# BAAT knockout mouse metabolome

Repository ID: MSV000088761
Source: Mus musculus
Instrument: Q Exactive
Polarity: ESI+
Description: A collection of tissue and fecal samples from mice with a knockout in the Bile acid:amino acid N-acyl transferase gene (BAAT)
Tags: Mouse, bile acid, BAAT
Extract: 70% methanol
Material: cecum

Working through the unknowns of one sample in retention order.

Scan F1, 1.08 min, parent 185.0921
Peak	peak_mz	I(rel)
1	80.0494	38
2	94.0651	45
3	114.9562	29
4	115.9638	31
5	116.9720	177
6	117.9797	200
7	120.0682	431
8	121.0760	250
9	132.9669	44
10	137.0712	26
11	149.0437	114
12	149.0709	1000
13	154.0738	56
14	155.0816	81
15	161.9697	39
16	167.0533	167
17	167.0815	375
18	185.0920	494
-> Likely formula C8H12N2O3 ([M+H]+, ion C8H13N2O3+). Likely class: Diazines. Confidence 0.88.
Assigned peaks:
  m/z 185.0920 precursor
  m/z 167.0815 C8H11N2O2+ (H2O lost)
  m/z 155.0816 C7H11N2O2+ (CH2O lost)
  m/z 149.0709 C8H9N2O+ (2 H2O lost)
  m/z 121.0760 C7H9N2+ (CH2O2 + H2O lost)
  m/z 120.0682 C7H8N2+•
  m/z 94.0651 C6H8N+ (C2H5NO3 lost)
Possible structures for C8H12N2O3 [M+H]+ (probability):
  1-[5-(2-hydroxyethyl)pyrazin-2-yl]ethane-1,2-diol, OCCc1cnc(C(O)CO)cn1 (in silico) 0.12
  none of these 0.88

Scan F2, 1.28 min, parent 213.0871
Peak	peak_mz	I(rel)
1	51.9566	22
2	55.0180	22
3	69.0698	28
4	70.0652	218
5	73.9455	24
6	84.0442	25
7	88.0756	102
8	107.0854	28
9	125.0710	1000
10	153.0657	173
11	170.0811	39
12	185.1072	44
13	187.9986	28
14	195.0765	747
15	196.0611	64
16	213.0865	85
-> [M+H]+ of C9H12N2O4; a weak lead is O=C(O)CC1NC(=O)C2CCCN2C1=O or something close to it. Likely class: Carboxylic acids and derivatives. Confidence 0.57.
Assigned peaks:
  m/z 213.0865 precursor
  m/z 196.0611 C9H10NO4+ (NH3 lost)
  m/z 195.0765 C9H11N2O3+ (H2O lost)
  m/z 153.0657 C7H9N2O2+ (C2H4O2 lost)
  m/z 125.0710 C6H9N2O+ (C3H4O3 lost)
  m/z 88.0756 C4H10NO+
  m/z 70.0652 C4H8N+
Possible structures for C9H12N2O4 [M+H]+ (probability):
  O=C(O)CC1NC(=O)C2CCCN2C1=O 0.57
  none of these 0.43

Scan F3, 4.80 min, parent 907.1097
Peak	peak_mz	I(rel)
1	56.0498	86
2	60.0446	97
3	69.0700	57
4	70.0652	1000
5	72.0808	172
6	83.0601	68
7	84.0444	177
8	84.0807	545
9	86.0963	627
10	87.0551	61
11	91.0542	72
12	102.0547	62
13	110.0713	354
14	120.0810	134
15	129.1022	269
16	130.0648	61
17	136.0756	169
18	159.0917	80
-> Fragments with one fitting formula: 159.0917 C10H11N2+, 136.0756 C8H10NO+, 130.0648 C9H8N+, 129.1022 C6H13N2O+, 120.0810 C8H10N+, 110.0713 C5H8N3+, 102.0547 C4H8NO2+, 91.0542 C7H7+, 87.0551 C3H7N2O+, 86.0963 C5H12N+, 84.0807 C5H10N+, 84.0444 C4H6NO+, 83.0601 C4H7N2+, 72.0808 C4H10N+, 70.0652 C4H8N+, 69.0700 C5H9+, 60.0446 C2H6NO+, 56.0498 C3H6N+. Possible markers: 136.0756 (tyrosine immonium), 110.0713 (histidine immonium), 86.0963 (leucine or isoleucine immonium).

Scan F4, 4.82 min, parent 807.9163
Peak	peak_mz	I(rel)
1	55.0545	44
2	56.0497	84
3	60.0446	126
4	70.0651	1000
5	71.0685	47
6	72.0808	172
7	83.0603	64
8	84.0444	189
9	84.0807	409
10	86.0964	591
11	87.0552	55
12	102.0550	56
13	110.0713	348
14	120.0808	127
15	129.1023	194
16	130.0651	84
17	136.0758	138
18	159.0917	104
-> Fragments with one fitting formula: 159.0917 C10H11N2+, 136.0758 C8H10NO+, 130.0651 C9H8N+, 129.1023 C6H13N2O+, 120.0808 C8H10N+, 110.0713 C5H8N3+, 102.0550 C4H8NO2+, 87.0552 C3H7N2O+, 86.0964 C5H12N+, 84.0807 C5H10N+, 84.0444 C4H6NO+, 83.0603 C4H7N2+, 72.0808 C4H10N+, 70.0651 C4H8N+, 60.0446 C2H6NO+, 56.0497 C3H6N+. Possible markers: 110.0713 (histidine immonium), 86.0964 (leucine or isoleucine immonium), 84.0807 (lysine or pipecolate immonium).

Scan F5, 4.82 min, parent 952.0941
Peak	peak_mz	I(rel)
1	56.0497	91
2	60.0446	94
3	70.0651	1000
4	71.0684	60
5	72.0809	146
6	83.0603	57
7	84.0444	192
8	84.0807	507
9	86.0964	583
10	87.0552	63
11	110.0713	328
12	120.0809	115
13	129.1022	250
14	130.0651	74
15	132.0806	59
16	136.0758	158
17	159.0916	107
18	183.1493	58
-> Fragments with one fitting formula: 159.0916 C10H11N2+, 136.0758 C8H10NO+, 132.0806 C9H10N+, 130.0651 C9H8N+, 129.1022 C6H13N2O+, 120.0809 C8H10N+, 110.0713 C5H8N3+, 87.0552 C3H7N2O+, 86.0964 C5H12N+, 84.0807 C5H10N+, 84.0444 C4H6NO+, 83.0603 C4H7N2+, 72.0809 C4H10N+, 70.0651 C4H8N+, 60.0446 C2H6NO+, 56.0497 C3H6N+. Possible markers: 136.0758 (tyrosine immonium), 110.0713 (histidine immonium), 86.0964 (leucine or isoleucine immonium).

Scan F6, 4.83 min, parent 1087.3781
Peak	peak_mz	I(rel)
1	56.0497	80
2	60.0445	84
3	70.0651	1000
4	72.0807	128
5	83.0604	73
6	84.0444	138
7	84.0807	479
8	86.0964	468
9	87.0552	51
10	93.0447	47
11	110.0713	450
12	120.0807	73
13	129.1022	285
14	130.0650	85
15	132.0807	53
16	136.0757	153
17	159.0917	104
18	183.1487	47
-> Fragments with one fitting formula: 159.0917 C10H11N2+, 136.0757 C8H10NO+, 132.0807 C9H10N+, 130.0650 C9H8N+, 129.1022 C6H13N2O+, 120.0807 C8H10N+, 110.0713 C5H8N3+, 87.0552 C3H7N2O+, 86.0964 C5H12N+, 84.0807 C5H10N+, 84.0444 C4H6NO+, 83.0604 C4H7N2+, 72.0807 C4H10N+, 70.0651 C4H8N+, 60.0445 C2H6NO+, 56.0497 C3H6N+. Possible markers: 136.0757 (tyrosine immonium), 110.0713 (histidine immonium), 86.0964 (leucine or isoleucine immonium).

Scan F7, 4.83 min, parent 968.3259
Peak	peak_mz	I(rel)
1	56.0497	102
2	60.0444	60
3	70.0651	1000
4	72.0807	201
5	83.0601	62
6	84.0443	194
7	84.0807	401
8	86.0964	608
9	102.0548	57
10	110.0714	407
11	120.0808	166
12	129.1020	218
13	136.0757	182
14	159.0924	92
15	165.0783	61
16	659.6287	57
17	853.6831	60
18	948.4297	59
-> Fragments with one fitting formula: 136.0757 C8H10NO+, 129.1020 C6H13N2O+, 120.0808 C8H10N+, 110.0714 C5H8N3+, 102.0548 C4H8NO2+, 86.0964 C5H12N+, 84.0807 C5H10N+, 84.0443 C4H6NO+, 83.0601 C4H7N2+, 72.0807 C4H10N+, 70.0651 C4H8N+, 60.0444 C2H6NO+, 56.0497 C3H6N+. Possible markers: 136.0757 (tyrosine immonium), 120.0808 (phenylalanine immonium), 110.0714 (histidine immonium).

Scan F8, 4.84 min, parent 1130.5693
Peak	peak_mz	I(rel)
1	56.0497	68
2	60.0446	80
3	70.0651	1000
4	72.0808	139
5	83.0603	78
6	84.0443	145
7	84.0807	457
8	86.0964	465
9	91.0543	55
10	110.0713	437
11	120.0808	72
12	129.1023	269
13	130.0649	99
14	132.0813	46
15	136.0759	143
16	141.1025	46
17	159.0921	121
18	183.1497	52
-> Fragments with one fitting formula: 159.0921 C10H11N2+, 136.0759 C8H10NO+, 130.0649 C9H8N+, 129.1023 C6H13N2O+, 120.0808 C8H10N+, 110.0713 C5H8N3+, 91.0543 C7H7+, 86.0964 C5H12N+, 84.0807 C5H10N+, 84.0443 C4H6NO+, 83.0603 C4H7N2+, 72.0808 C4H10N+, 70.0651 C4H8N+, 60.0446 C2H6NO+, 56.0497 C3H6N+. Possible markers: 110.0713 (histidine immonium), 86.0964 (leucine or isoleucine immonium), 84.0807 (lysine or pipecolate immonium).

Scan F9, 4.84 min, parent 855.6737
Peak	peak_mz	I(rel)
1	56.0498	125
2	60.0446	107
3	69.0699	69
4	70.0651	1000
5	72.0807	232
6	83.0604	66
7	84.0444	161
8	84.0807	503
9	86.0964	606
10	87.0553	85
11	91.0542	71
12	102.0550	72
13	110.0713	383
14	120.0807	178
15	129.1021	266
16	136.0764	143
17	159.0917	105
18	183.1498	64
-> Fragments with one fitting formula: 159.0917 C10H11N2+, 129.1021 C6H13N2O+, 120.0807 C8H10N+, 110.0713 C5H8N3+, 102.0550 C4H8NO2+, 91.0542 C7H7+, 87.0553 C3H7N2O+, 86.0964 C5H12N+, 84.0807 C5H10N+, 84.0444 C4H6NO+, 83.0604 C4H7N2+, 72.0807 C4H10N+, 70.0651 C4H8N+, 69.0699 C5H9+, 60.0446 C2H6NO+, 56.0498 C3H6N+. Possible markers: 120.0807 (phenylalanine immonium), 110.0713 (histidine immonium), 86.0964 (leucine or isoleucine immonium).

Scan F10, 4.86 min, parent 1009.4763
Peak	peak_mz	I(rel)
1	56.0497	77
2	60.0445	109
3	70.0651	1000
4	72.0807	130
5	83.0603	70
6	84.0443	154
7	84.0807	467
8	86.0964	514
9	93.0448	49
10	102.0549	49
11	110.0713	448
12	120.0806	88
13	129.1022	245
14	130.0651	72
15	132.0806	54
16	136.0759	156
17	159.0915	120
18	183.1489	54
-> Fragments with one fitting formula: 159.0915 C10H11N2+, 136.0759 C8H10NO+, 132.0806 C9H10N+, 130.0651 C9H8N+, 129.1022 C6H13N2O+, 120.0806 C8H10N+, 110.0713 C5H8N3+, 86.0964 C5H12N+, 84.0807 C5H10N+, 84.0443 C4H6NO+, 83.0603 C4H7N2+, 72.0807 C4H10N+, 70.0651 C4H8N+, 60.0445 C2H6NO+, 56.0497 C3H6N+. Possible markers: 136.0759 (tyrosine immonium), 110.0713 (histidine immonium), 86.0964 (leucine or isoleucine immonium).

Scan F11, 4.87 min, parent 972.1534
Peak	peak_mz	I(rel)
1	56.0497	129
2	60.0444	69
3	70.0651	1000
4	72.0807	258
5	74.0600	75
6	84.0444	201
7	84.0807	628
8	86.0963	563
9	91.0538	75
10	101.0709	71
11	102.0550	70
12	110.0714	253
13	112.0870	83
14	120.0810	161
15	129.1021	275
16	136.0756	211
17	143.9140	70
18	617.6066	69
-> Fragments with one fitting formula: 136.0756 C8H10NO+, 129.1021 C6H13N2O+, 120.0810 C8H10N+, 112.0870 C5H10N3+, 110.0714 C5H8N3+, 102.0550 C4H8NO2+, 101.0709 C4H9N2O+, 91.0538 C7H7+, 86.0963 C5H12N+, 84.0807 C5H10N+, 84.0444 C4H6NO+, 74.0600 C3H8NO+, 72.0807 C4H10N+, 70.0651 C4H8N+, 60.0444 C2H6NO+, 56.0497 C3H6N+. Possible markers: 136.0756 (tyrosine immonium), 120.0810 (phenylalanine immonium), 110.0714 (histidine immonium).

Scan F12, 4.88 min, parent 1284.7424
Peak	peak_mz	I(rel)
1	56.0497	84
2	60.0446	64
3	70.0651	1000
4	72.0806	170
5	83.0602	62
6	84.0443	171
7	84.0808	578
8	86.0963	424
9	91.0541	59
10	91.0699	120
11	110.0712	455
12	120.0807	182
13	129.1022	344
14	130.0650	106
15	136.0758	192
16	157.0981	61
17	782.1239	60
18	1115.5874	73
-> Fragments with one fitting formula: 136.0758 C8H10NO+, 130.0650 C9H8N+, 129.1022 C6H13N2O+, 120.0807 C8H10N+, 110.0712 C5H8N3+, 91.0541 C7H7+, 86.0963 C5H12N+, 84.0808 C5H10N+, 84.0443 C4H6NO+, 83.0602 C4H7N2+, 72.0806 C4H10N+, 70.0651 C4H8N+, 60.0446 C2H6NO+, 56.0497 C3H6N+. Possible markers: 136.0758 (tyrosine immonium), 120.0807 (phenylalanine immonium), 110.0712 (histidine immonium).

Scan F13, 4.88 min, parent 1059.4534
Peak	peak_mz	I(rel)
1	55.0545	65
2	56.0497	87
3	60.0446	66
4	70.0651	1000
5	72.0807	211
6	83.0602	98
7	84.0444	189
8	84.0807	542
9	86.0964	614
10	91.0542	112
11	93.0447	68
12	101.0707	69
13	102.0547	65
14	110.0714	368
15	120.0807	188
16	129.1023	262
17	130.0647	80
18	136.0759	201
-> Fragments with one fitting formula: 136.0759 C8H10NO+, 130.0647 C9H8N+, 129.1023 C6H13N2O+, 120.0807 C8H10N+, 110.0714 C5H8N3+, 102.0547 C4H8NO2+, 101.0707 C4H9N2O+, 93.0447 C5H5N2+, 91.0542 C7H7+, 86.0964 C5H12N+, 84.0807 C5H10N+, 84.0444 C4H6NO+, 83.0602 C4H7N2+, 72.0807 C4H10N+, 70.0651 C4H8N+, 60.0446 C2H6NO+, 56.0497 C3H6N+, 55.0545 C4H7+. Possible markers: 136.0759 (tyrosine immonium), 120.0807 (phenylalanine immonium), 110.0714 (histidine immonium).

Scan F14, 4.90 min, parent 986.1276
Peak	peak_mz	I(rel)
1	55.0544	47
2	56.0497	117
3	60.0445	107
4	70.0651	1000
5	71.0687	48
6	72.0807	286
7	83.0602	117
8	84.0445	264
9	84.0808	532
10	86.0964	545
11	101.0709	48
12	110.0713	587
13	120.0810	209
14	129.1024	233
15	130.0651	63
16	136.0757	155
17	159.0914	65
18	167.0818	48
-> Fragments with one fitting formula: 159.0914 C10H11N2+, 136.0757 C8H10NO+, 130.0651 C9H8N+, 129.1024 C6H13N2O+, 120.0810 C8H10N+, 110.0713 C5H8N3+, 86.0964 C5H12N+, 84.0808 C5H10N+, 84.0445 C4H6NO+, 83.0602 C4H7N2+, 72.0807 C4H10N+, 70.0651 C4H8N+, 60.0445 C2H6NO+, 56.0497 C3H6N+. Possible markers: 136.0757 (tyrosine immonium), 120.0810 (phenylalanine immonium), 110.0713 (histidine immonium).

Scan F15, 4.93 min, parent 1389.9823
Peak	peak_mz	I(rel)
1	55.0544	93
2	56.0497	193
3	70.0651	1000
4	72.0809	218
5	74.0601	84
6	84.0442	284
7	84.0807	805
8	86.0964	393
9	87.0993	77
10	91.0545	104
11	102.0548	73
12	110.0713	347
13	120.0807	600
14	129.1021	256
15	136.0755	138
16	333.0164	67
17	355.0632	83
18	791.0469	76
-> Fragments with one fitting formula: 136.0755 C8H10NO+, 129.1021 C6H13N2O+, 120.0807 C8H10N+, 110.0713 C5H8N3+, 102.0548 C4H8NO2+, 91.0545 C7H7+, 86.0964 C5H12N+, 84.0807 C5H10N+, 84.0442 C4H6NO+, 74.0601 C3H8NO+, 72.0809 C4H10N+, 70.0651 C4H8N+, 56.0497 C3H6N+, 55.0544 C4H7+. Possible markers: 120.0807 (phenylalanine immonium), 110.0713 (histidine immonium), 86.0964 (leucine or isoleucine immonium).

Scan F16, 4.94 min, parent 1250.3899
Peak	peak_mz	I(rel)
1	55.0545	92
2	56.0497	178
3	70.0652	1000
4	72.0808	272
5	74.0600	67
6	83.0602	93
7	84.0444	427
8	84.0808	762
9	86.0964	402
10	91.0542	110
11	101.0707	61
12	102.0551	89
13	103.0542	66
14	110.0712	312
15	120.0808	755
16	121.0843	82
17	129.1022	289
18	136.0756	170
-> Fragments with one fitting formula: 136.0756 C8H10NO+, 129.1022 C6H13N2O+, 120.0808 C8H10N+, 110.0712 C5H8N3+, 103.0542 C8H7+, 102.0551 C4H8NO2+, 101.0707 C4H9N2O+, 91.0542 C7H7+, 86.0964 C5H12N+, 84.0808 C5H10N+, 84.0444 C4H6NO+, 83.0602 C4H7N2+, 74.0600 C3H8NO+, 72.0808 C4H10N+, 70.0652 C4H8N+, 56.0497 C3H6N+, 55.0545 C4H7+. Possible markers: 136.0756 (tyrosine immonium), 120.0808 (phenylalanine immonium), 110.0712 (histidine immonium).

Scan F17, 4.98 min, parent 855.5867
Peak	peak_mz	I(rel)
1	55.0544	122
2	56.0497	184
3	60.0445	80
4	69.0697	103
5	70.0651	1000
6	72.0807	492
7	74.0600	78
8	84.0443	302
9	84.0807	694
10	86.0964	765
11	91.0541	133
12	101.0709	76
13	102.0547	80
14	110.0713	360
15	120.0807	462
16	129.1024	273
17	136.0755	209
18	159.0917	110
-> Fragments with one fitting formula: 159.0917 C10H11N2+, 136.0755 C8H10NO+, 129.1024 C6H13N2O+, 120.0807 C8H10N+, 110.0713 C5H8N3+, 102.0547 C4H8NO2+, 101.0709 C4H9N2O+, 91.0541 C7H7+, 86.0964 C5H12N+, 84.0807 C5H10N+, 84.0443 C4H6NO+, 74.0600 C3H8NO+, 72.0807 C4H10N+, 70.0651 C4H8N+, 69.0697 C5H9+, 60.0445 C2H6NO+, 56.0497 C3H6N+, 55.0544 C4H7+. Possible markers: 136.0755 (tyrosine immonium), 120.0807 (phenylalanine immonium), 110.0713 (histidine immonium).

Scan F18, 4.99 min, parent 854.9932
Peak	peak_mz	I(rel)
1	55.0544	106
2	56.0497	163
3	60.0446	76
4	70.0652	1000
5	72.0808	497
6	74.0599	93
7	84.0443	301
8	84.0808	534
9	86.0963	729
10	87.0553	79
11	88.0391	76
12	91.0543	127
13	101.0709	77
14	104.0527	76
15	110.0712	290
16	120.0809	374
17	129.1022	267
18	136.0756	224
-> Fragments with one fitting formula: 136.0756 C8H10NO+, 129.1022 C6H13N2O+, 120.0809 C8H10N+, 110.0712 C5H8N3+, 101.0709 C4H9N2O+, 91.0543 C7H7+, 88.0391 C3H6NO2+, 87.0553 C3H7N2O+, 86.0963 C5H12N+, 84.0808 C5H10N+, 84.0443 C4H6NO+, 74.0599 C3H8NO+, 72.0808 C4H10N+, 70.0652 C4H8N+, 60.0446 C2H6NO+, 56.0497 C3H6N+, 55.0544 C4H7+. Possible markers: 136.0756 (tyrosine immonium), 120.0809 (phenylalanine immonium), 110.0712 (histidine immonium).

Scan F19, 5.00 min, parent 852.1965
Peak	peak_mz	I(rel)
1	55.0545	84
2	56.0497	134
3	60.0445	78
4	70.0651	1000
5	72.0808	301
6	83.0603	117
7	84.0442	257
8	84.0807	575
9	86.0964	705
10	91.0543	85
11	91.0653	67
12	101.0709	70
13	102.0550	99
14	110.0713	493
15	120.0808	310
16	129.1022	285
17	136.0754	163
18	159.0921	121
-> Fragments with one fitting formula: 159.0921 C10H11N2+, 136.0754 C8H10NO+, 129.1022 C6H13N2O+, 120.0808 C8H10N+, 110.0713 C5H8N3+, 102.0550 C4H8NO2+, 101.0709 C4H9N2O+, 91.0543 C7H7+, 86.0964 C5H12N+, 84.0807 C5H10N+, 84.0442 C4H6NO+, 83.0603 C4H7N2+, 72.0808 C4H10N+, 70.0651 C4H8N+, 60.0445 C2H6NO+, 56.0497 C3H6N+, 55.0545 C4H7+. Possible markers: 136.0754 (tyrosine immonium), 120.0808 (phenylalanine immonium), 110.0713 (histidine immonium).

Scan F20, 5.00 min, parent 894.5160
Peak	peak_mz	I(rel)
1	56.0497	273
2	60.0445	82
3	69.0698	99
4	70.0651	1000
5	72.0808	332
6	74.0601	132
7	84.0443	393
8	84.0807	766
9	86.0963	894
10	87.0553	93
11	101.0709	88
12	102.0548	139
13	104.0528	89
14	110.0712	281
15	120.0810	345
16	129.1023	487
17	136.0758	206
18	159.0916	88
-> Fragments with one fitting formula: 159.0916 C10H11N2+, 136.0758 C8H10NO+, 129.1023 C6H13N2O+, 120.0810 C8H10N+, 110.0712 C5H8N3+, 102.0548 C4H8NO2+, 101.0709 C4H9N2O+, 87.0553 C3H7N2O+, 86.0963 C5H12N+, 84.0807 C5H10N+, 84.0443 C4H6NO+, 74.0601 C3H8NO+, 72.0808 C4H10N+, 70.0651 C4H8N+, 69.0698 C5H9+, 60.0445 C2H6NO+, 56.0497 C3H6N+. Possible markers: 136.0758 (tyrosine immonium), 120.0810 (phenylalanine immonium), 110.0712 (histidine immonium).

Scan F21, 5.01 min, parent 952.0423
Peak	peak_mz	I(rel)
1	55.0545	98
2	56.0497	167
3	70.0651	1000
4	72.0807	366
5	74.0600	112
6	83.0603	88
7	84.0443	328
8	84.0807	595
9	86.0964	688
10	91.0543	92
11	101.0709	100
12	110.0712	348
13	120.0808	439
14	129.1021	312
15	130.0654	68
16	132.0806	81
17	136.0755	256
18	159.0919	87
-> Fragments with one fitting formula: 159.0919 C10H11N2+, 136.0755 C8H10NO+, 132.0806 C9H10N+, 130.0654 C9H8N+, 129.1021 C6H13N2O+, 120.0808 C8H10N+, 110.0712 C5H8N3+, 101.0709 C4H9N2O+, 91.0543 C7H7+, 86.0964 C5H12N+, 84.0807 C5H10N+, 84.0443 C4H6NO+, 83.0603 C4H7N2+, 74.0600 C3H8NO+, 72.0807 C4H10N+, 70.0651 C4H8N+, 56.0497 C3H6N+, 55.0545 C4H7+. Possible markers: 136.0755 (tyrosine immonium), 120.0808 (phenylalanine immonium), 110.0712 (histidine immonium).

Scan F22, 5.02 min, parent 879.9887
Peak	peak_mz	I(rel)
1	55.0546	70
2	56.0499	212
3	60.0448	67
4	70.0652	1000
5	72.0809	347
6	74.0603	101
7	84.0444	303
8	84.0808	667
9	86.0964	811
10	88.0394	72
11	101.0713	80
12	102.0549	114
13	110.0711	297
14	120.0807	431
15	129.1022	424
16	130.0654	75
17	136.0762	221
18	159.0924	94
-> Fragments with one fitting formula: 136.0762 C8H10NO+, 130.0654 C9H8N+, 129.1022 C6H13N2O+, 120.0807 C8H10N+, 110.0711 C5H8N3+, 102.0549 C4H8NO2+, 101.0713 C4H9N2O+, 88.0394 C3H6NO2+, 86.0964 C5H12N+, 84.0808 C5H10N+, 84.0444 C4H6NO+, 74.0603 C3H8NO+, 72.0809 C4H10N+, 70.0652 C4H8N+, 60.0448 C2H6NO+, 56.0499 C3H6N+, 55.0546 C4H7+. Possible markers: 136.0762 (tyrosine immonium), 120.0807 (phenylalanine immonium), 110.0711 (histidine immonium).

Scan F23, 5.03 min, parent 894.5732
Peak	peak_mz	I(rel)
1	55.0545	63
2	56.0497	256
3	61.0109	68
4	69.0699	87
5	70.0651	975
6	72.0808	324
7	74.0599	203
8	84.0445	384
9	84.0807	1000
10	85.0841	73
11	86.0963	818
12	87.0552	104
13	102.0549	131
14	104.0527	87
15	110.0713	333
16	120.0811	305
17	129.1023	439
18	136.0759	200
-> Fragments with one fitting formula: 136.0759 C8H10NO+, 129.1023 C6H13N2O+, 120.0811 C8H10N+, 110.0713 C5H8N3+, 102.0549 C4H8NO2+, 87.0552 C3H7N2O+, 86.0963 C5H12N+, 84.0807 C5H10N+, 84.0445 C4H6NO+, 74.0599 C3H8NO+, 72.0808 C4H10N+, 70.0651 C4H8N+, 69.0699 C5H9+, 56.0497 C3H6N+, 55.0545 C4H7+. Possible markers: 136.0759 (tyrosine immonium), 120.0811 (phenylalanine immonium), 110.0713 (histidine immonium).

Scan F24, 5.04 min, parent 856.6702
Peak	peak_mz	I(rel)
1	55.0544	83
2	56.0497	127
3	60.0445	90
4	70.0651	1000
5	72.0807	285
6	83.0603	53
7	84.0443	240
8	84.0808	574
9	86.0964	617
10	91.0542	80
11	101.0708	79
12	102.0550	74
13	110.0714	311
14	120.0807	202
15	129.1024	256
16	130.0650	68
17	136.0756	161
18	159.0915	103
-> Fragments with one fitting formula: 159.0915 C10H11N2+, 136.0756 C8H10NO+, 130.0650 C9H8N+, 129.1024 C6H13N2O+, 120.0807 C8H10N+, 110.0714 C5H8N3+, 102.0550 C4H8NO2+, 101.0708 C4H9N2O+, 91.0542 C7H7+, 86.0964 C5H12N+, 84.0808 C5H10N+, 84.0443 C4H6NO+, 83.0603 C4H7N2+, 72.0807 C4H10N+, 70.0651 C4H8N+, 60.0445 C2H6NO+, 56.0497 C3H6N+, 55.0544 C4H7+. Possible markers: 136.0756 (tyrosine immonium), 120.0807 (phenylalanine immonium), 110.0714 (histidine immonium).

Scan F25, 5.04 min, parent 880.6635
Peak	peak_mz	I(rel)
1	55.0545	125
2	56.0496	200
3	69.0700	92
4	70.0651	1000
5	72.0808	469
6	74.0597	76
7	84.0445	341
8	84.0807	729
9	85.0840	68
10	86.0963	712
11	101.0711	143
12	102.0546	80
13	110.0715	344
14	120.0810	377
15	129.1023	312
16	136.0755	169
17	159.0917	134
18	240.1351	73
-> Fragments with one fitting formula: 159.0917 C10H11N2+, 136.0755 C8H10NO+, 129.1023 C6H13N2O+, 120.0810 C8H10N+, 110.0715 C5H8N3+, 102.0546 C4H8NO2+, 101.0711 C4H9N2O+, 86.0963 C5H12N+, 84.0807 C5H10N+, 84.0445 C4H6NO+, 74.0597 C3H8NO+, 72.0808 C4H10N+, 70.0651 C4H8N+, 69.0700 C5H9+, 56.0496 C3H6N+, 55.0545 C4H7+. Possible markers: 136.0755 (tyrosine immonium), 120.0810 (phenylalanine immonium), 110.0715 (histidine immonium).
